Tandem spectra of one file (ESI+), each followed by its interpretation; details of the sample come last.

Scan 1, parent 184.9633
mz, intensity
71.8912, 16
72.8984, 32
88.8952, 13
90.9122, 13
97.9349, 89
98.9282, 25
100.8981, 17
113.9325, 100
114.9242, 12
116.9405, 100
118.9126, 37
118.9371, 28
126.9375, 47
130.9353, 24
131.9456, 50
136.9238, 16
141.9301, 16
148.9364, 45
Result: Reads as inorganic or metal-containing ion. Observed at 570 s.

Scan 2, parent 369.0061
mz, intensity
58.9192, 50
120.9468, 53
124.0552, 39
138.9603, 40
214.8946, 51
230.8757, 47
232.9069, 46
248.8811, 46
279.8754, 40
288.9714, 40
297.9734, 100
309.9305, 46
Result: Reads as inorganic or metal-containing ion. Observed at 581 s.

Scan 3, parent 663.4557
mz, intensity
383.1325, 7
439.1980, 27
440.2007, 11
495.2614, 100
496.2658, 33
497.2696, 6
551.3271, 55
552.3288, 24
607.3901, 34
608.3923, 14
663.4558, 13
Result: Composition C42H64O4P+; not identified further. This scan alone may not settle the call. Observed at 506 s.

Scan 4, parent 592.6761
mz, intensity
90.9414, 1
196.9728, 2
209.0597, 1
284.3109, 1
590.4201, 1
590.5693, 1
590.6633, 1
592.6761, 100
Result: Reads as inorganic or metal-containing ion. Observed at 534 s.

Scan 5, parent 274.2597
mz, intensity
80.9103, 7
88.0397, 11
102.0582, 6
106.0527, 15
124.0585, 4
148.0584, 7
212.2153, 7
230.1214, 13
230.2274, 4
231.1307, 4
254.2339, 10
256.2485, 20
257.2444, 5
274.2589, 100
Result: Neutral losses: H2O to 256.2485. Observed at 559 s.

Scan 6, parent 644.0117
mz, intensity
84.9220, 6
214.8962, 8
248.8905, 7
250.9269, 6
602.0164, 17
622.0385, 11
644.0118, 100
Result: Reads as inorganic or metal-containing ion. This scan alone may not settle the call. Observed at 578 s.

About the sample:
Instrument: impact HD
Study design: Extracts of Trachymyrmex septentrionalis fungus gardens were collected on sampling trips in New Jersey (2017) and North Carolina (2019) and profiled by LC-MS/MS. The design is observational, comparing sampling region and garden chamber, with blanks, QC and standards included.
Sample: material: EKODE standard; run type: standard
Project: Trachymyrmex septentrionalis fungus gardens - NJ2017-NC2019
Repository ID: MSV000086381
